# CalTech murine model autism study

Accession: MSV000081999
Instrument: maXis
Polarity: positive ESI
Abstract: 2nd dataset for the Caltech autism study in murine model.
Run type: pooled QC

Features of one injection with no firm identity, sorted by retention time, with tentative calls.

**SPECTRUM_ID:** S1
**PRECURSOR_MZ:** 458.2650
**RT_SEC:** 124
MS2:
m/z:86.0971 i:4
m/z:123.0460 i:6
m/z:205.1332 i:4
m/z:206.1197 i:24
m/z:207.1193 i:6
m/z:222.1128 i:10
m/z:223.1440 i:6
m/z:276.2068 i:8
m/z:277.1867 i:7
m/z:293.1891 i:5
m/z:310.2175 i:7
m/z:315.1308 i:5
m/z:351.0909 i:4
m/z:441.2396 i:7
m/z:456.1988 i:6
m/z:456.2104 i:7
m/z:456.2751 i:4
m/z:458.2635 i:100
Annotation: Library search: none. Formula: undetermined. Neutral losses: NH3 to 441.2396. Low-mass fragments fit 86.0971 C5H12N+.

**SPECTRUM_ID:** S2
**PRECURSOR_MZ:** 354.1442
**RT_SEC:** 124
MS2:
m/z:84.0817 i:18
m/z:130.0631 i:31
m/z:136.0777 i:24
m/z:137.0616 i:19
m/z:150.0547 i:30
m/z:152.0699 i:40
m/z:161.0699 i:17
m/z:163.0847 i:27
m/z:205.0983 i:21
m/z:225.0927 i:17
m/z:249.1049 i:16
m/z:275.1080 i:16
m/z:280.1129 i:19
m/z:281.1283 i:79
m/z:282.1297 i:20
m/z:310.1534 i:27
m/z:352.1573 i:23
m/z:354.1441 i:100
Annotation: Tentative composition C19H20N3O4+.

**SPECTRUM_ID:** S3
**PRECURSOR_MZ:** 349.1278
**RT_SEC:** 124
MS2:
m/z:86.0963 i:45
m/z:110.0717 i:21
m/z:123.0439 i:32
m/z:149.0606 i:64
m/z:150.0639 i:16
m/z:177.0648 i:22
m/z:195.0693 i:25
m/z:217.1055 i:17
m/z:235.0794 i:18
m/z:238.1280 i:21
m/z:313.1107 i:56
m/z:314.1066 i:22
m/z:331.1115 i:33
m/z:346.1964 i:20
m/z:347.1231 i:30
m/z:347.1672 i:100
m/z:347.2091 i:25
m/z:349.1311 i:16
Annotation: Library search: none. Formula: undetermined. Low-mass fragments fit 123.0439 C7H7O2+, 86.0963 C5H12N+.

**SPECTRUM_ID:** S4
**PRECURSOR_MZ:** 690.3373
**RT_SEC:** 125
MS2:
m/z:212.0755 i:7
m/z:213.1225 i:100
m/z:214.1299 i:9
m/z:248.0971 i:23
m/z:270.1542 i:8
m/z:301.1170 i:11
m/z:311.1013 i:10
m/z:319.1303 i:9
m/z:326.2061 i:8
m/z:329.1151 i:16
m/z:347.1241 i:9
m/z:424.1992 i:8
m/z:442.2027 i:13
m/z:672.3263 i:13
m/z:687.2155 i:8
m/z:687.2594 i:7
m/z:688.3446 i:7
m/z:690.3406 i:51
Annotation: Tentative composition C38H48N3O9+.
Candidates for C38H47N3O9 [M+H]+, with the chance of each: O=C(NCCO)C1CCCN1C(=O)C12CC3OC(=O)C1N(Cc1ccc(C=CC4CCC5OC5C4)cc1)OC2C1OC(C2CC2)(C2CC2)OC31 0.21 | O=C(NCCO)C1CCCN1C(=O)C12CC3OC(=O)C1N(Cc1cccc(C=CC4CCC5OC5C4)c1)OC2C1OC(C2CC2)(C2CC2)OC31 0.04 | none of these 0.75
Peak assignments: m/z 212.0755 C6H14NO7+ | m/z 213.1225 C10H17N2O3+ | m/z 270.1542 C10H24NO7+ | m/z 301.1170 C16H17N2O4+ | m/z 311.1013 C17H15N2O4+ | m/z 326.2061 C16H28N3O4+ | m/z 347.1241 C17H19N2O6+ | m/z 442.2027 C28H28NO4+ | m/z 672.3263 C38H46N3O8+ (loss of H2O) | m/z 690.3406 C38H48N3O9+ (precursor)

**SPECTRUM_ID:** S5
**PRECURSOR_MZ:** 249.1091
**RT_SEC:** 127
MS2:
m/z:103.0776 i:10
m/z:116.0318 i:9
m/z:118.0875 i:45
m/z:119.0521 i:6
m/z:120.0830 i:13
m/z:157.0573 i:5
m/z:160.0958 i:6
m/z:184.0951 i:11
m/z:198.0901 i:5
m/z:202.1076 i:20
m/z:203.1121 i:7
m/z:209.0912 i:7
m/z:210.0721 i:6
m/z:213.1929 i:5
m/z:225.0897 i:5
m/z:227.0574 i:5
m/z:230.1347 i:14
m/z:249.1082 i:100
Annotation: Composition C12H18NaO4+; not identified further. This ion alone may not settle the call.

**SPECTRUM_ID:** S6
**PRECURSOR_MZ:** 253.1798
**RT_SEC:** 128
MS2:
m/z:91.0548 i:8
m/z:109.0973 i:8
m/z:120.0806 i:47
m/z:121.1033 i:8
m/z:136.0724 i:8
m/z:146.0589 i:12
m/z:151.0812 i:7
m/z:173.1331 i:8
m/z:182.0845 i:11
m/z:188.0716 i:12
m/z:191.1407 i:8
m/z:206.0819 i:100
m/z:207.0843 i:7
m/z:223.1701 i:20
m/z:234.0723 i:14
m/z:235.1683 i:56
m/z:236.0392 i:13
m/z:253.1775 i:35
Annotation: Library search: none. Formula: undetermined. Neutral losses: H2O to 235.1683, CH2O to 223.1701. Low-mass fragments fit 91.0548 C7H7+.

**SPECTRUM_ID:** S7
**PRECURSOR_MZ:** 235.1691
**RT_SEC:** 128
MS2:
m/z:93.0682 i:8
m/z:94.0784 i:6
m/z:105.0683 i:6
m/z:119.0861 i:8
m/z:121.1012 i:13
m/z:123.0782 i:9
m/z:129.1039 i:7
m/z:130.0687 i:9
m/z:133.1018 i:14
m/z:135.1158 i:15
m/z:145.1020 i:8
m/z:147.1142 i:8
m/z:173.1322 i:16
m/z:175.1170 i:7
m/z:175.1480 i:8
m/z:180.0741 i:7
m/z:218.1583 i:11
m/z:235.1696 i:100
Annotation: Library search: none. Candidate ion formulas, none certain: C15H23O2+, score 0.55. Assuming C15H23O2+: fragments: 175.1480 C13H19+, 173.1322 C13H17+, 135.1158 C10H15+, 133.1018 C10H13+, 121.1012 C9H13+, 119.0861 C9H11+. Neutral losses: C2H4O2 to 175.1480.

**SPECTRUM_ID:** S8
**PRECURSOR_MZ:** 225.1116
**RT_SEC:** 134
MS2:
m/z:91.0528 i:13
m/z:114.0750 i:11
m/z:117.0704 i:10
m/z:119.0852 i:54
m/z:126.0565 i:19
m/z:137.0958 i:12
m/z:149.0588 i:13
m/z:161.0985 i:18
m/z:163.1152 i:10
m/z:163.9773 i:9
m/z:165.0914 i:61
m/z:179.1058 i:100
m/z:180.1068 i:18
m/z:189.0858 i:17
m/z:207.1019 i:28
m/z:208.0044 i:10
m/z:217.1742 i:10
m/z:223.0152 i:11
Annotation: Composition C12H17O4+; not identified further. This scan alone may not settle the call.
Peak assignments: m/z 117.0704 C9H9+ | m/z 119.0852 C9H11+ | m/z 137.0958 C9H13O+ (loss of C3H4O3) | m/z 149.0588 C9H9O2+ (loss of C3H8O2) | m/z 165.0914 C10H13O2+ (loss of C2H4O2) | m/z 179.1058 C11H15O2+ (loss of CH2O2) | m/z 207.1019 C12H15O3+ (loss of H2O)

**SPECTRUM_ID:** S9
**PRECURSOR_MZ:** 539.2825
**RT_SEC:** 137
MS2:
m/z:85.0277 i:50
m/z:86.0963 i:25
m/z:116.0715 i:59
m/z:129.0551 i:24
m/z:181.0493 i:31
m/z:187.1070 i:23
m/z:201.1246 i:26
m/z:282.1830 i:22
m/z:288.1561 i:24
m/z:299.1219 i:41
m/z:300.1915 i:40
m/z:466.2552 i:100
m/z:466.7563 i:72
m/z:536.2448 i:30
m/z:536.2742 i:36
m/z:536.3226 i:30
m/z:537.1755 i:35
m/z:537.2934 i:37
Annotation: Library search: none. Formula: undetermined. Low-mass fragments fit 129.0551 C6H9O3+, 86.0963 C5H12N+, 85.0277 C4H5O2+.

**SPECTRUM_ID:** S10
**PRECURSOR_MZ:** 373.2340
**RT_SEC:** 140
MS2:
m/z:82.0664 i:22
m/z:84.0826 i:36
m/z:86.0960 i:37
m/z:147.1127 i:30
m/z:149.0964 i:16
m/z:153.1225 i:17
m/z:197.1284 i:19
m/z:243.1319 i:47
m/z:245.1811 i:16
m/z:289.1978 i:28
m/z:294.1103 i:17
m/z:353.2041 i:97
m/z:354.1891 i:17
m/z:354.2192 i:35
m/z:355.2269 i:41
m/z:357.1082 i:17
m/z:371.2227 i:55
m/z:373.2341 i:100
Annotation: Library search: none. Formula: undetermined. Low-mass fragments fit 149.0964 C10H13O+, 147.1127 C6H15N2O2+, 86.0960 C5H12N+.

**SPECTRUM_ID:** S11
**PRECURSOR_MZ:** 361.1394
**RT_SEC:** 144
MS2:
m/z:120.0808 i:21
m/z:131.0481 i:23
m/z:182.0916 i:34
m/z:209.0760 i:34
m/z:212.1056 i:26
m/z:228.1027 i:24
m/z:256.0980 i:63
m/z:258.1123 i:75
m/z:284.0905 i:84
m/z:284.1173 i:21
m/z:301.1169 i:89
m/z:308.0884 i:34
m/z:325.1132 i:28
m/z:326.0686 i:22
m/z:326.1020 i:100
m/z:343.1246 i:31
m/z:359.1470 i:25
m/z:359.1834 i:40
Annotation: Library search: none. Formula: undetermined. Neutral losses: H2O + NH3 to 326.1020. Low-mass fragments fit 120.0808 C8H10N+.

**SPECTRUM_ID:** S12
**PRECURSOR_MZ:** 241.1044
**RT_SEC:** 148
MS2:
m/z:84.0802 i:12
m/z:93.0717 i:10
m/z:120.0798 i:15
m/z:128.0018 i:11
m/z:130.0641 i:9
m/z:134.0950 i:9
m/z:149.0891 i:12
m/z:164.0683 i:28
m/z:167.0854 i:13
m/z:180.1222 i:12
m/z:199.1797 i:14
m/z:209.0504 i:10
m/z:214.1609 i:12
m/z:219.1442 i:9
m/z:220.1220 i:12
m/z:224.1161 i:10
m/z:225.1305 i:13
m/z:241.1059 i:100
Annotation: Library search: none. Formula: undetermined. Low-mass fragments fit 130.0641 C9H8N+, 120.0798 C8H10N+, 84.0802 C5H10N+.

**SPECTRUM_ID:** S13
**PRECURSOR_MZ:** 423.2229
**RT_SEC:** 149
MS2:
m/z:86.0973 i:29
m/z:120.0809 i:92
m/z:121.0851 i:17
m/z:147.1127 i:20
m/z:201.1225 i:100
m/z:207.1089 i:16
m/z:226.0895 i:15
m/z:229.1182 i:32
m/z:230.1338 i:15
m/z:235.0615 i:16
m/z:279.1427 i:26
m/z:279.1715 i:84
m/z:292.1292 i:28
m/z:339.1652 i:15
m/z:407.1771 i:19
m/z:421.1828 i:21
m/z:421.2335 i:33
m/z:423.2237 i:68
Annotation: Tentative composition C20H31N4O6+.
Peak assignments: m/z 86.0973 C5H12N+ | m/z 120.0809 C8H10N+ | m/z 147.1127 C6H15N2O2+ | m/z 201.1225 C9H17N2O3+ | m/z 207.1089 C6H15N4O4+ | m/z 229.1182 C10H17N2O4+ | m/z 279.1715 C18H21N3+• | m/z 292.1292 C14H18N3O4+ | m/z 339.1652 C15H23N4O5+ (loss of C5H8O) | m/z 423.2237 C20H31N4O6+ (precursor)

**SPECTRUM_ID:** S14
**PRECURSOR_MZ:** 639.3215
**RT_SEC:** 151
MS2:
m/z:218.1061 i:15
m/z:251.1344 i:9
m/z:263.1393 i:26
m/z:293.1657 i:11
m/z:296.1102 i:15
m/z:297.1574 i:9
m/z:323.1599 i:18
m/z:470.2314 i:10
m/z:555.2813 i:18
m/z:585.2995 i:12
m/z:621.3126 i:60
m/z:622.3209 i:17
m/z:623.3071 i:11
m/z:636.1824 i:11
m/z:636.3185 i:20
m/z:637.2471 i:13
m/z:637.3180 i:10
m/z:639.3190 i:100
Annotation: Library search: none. Formula: undetermined. Neutral losses: H2O to 621.3126.

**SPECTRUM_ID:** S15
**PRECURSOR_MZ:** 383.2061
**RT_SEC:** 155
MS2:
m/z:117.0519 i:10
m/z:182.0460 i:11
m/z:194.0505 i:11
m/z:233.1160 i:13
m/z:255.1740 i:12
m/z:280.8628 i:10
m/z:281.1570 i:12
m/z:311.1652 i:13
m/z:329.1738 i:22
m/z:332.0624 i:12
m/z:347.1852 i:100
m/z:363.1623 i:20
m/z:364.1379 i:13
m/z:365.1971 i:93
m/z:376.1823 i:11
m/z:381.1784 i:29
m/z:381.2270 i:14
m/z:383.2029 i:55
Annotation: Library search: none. Candidate ion formulas, none certain: C20H31O7+, score 0.90; C21H27N4O3+, score 0.09. If right, neutral C20H30O7, [M+H]+. Assuming C20H31O7+: peaks explained: 365.1971 C20H29O6+, 347.1852 C20H27O5+, 329.1738 C20H25O4+, 311.1652 C20H23O3+, 255.1740 C18H23O+, 233.1160 C14H17O3+. Neutral losses: 2 H2O to 347.1852, 3 H2O to 329.1738.

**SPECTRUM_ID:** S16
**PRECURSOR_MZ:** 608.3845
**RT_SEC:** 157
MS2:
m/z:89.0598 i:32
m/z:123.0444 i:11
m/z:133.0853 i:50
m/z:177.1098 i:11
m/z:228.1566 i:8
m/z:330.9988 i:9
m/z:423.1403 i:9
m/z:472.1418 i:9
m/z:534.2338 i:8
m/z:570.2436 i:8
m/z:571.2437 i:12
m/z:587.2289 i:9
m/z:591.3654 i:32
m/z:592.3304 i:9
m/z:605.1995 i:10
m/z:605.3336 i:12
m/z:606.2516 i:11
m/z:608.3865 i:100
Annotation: [M+NH4]+ of C26H54O14, probably HO-PEG13-OH, OCCOCCOCCOCCOCCOCCOCCOCCOCCOCCOCCOCCOCCO.

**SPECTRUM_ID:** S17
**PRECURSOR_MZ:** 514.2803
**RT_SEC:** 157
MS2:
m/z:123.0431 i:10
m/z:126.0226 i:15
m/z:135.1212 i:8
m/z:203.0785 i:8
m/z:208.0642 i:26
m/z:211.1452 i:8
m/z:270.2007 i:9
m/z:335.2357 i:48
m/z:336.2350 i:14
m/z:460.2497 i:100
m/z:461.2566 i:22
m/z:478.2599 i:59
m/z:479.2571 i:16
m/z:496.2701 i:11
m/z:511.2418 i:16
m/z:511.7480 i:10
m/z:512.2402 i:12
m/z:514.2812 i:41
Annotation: Tentative composition C26H44NO7S+. This scan alone may not settle the call.
Candidates for C26H43NO7S [M+H]+, with the chance of each: 7-oxo-taurodeoxycholate, CC(CCC(=O)NCCS(=O)(=O)O)C1CCC2C3C(=O)CC4CC(O)CCC4(C)C3CC(O)C12C 0.28 | CC(CCC(=O)NCCS(=O)(=O)O)C1CCC23C4C(CC(O)C12C)C1(C)CCC(O)CC1CC43O 0.05 | CC(CCC(=O)NCCS(=O)(=O)O)C1CCC2C3C(O)CC4CC(=O)CCC4(C)C3CC(O)C12C 0.04 | none of these 0.63
Peak assignments: m/z 123.0431 C7H7O2+ | m/z 126.0226 C2H8NO3S+ | m/z 208.0642 C7H14NO4S+ | m/z 335.2357 C24H31O+ | m/z 336.2350 C20H34NOS+ | m/z 460.2497 C26H38NO4S+ (loss of 3 H2O) | m/z 461.2566 C23H41O7S+ (loss of C3H3N) | m/z 478.2599 C26H40NO5S+ (loss of 2 H2O) | m/z 496.2701 C26H42NO6S+ (loss of H2O) | m/z 514.2812 C26H44NO7S+ (precursor)

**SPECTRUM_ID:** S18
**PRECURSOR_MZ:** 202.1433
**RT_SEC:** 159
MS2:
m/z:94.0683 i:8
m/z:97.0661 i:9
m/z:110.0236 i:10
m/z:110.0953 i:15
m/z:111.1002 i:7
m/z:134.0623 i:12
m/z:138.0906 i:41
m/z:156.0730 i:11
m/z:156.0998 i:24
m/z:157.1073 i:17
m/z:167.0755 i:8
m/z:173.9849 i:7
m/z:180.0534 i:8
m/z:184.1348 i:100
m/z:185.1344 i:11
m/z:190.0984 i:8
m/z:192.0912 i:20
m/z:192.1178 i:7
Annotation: Composition C10H20NO3+; not identified further.

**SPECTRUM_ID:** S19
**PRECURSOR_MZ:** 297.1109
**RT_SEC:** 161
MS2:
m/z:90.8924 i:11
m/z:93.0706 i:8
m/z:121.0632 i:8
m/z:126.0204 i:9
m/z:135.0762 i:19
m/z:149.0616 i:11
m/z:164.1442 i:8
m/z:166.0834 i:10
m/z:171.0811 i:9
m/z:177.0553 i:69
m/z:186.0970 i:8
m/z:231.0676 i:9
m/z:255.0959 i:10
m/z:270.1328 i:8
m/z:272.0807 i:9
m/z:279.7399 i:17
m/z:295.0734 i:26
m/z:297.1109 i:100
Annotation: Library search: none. Formula: undetermined. Low-mass fragments fit 93.0706 C7H9+.

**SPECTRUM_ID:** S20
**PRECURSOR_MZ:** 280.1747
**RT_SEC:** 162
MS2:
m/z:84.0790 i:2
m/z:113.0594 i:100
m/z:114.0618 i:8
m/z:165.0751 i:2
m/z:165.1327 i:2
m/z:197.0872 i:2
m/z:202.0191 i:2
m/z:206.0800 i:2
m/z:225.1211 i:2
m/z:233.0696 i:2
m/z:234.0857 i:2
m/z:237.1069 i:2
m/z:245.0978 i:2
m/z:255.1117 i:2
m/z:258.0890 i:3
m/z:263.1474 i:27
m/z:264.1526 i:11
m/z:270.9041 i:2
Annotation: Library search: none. Candidate ion formulas, none certain: C12H26NO6+, score 0.83. If right, neutral C12H22O6, [M+NH4]+. Assuming C12H26NO6+: assigned ions: 263.1474 C12H23O6+, 113.0594 C6H9O2+. Neutral losses: NH3 to 263.1474.

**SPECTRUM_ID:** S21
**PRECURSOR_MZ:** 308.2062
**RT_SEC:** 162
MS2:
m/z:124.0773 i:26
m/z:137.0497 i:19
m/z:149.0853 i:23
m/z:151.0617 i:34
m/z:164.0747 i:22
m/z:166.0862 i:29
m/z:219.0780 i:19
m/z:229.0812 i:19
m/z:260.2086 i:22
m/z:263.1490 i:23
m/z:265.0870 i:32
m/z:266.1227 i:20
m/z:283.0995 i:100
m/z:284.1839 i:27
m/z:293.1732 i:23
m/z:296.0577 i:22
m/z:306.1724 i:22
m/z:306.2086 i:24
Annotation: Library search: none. Formula: undetermined. Neutral losses: C2H7N to 263.1490.

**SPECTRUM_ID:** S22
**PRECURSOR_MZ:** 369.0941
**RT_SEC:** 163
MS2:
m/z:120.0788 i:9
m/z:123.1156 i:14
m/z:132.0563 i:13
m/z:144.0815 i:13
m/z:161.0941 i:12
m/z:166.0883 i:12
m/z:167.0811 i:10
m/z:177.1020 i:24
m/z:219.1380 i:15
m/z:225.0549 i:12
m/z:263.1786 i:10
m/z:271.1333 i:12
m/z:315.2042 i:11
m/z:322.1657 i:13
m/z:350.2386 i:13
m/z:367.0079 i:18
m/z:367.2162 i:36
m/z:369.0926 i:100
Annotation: Tentative composition C18H18NaO7+. This scan alone may not settle the call.

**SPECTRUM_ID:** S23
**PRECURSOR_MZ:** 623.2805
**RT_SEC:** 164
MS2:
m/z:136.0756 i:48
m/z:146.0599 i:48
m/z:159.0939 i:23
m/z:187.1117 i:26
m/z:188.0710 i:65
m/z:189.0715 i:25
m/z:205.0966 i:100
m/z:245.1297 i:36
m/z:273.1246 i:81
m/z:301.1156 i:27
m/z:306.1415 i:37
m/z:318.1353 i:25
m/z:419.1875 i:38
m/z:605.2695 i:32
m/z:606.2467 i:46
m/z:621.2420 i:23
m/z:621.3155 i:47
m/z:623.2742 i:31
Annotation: Tentative composition C31H39N6O8+. This scan alone may not settle the call.
Peak assignments: m/z 136.0756 C8H10NO+ | m/z 146.0599 C9H8NO+ | m/z 187.1117 C13H15O+ | m/z 188.0710 C11H10NO2+ | m/z 205.0966 C11H13N2O2+ | m/z 273.1246 C18H15N3+• | m/z 318.1353 C18H16N5O+ | m/z 419.1875 C15H27N6O8+ | m/z 605.2695 C31H37N6O7+ (loss of H2O) | m/z 623.2742 C31H39N6O8+ (precursor)

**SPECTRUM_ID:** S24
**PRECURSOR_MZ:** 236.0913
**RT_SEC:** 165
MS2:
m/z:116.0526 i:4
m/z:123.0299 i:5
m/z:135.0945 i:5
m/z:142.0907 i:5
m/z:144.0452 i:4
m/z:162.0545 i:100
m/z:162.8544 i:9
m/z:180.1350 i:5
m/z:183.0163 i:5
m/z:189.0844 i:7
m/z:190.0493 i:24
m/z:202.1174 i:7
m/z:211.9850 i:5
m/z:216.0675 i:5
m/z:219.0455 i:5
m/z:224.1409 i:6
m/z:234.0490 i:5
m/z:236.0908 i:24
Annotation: C12H14NO4+; most likely C12H13NO4 as [M+H]+. No structure assigned.
Peak assignments: m/z 162.0545 C9H8NO2+ (loss of C3H6O2) | m/z 190.0493 C10H8NO3+ (loss of C2H6O) | m/z 236.0908 C12H14NO4+ (precursor)

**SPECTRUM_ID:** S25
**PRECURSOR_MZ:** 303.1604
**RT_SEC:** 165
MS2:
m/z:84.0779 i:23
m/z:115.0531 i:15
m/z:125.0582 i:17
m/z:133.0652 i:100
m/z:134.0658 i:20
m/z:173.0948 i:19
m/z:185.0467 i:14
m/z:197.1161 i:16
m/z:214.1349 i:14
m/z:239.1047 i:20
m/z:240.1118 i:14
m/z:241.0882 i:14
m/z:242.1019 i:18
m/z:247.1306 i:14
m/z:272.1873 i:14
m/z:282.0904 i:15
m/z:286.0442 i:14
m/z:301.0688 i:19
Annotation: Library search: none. Formula: undetermined.
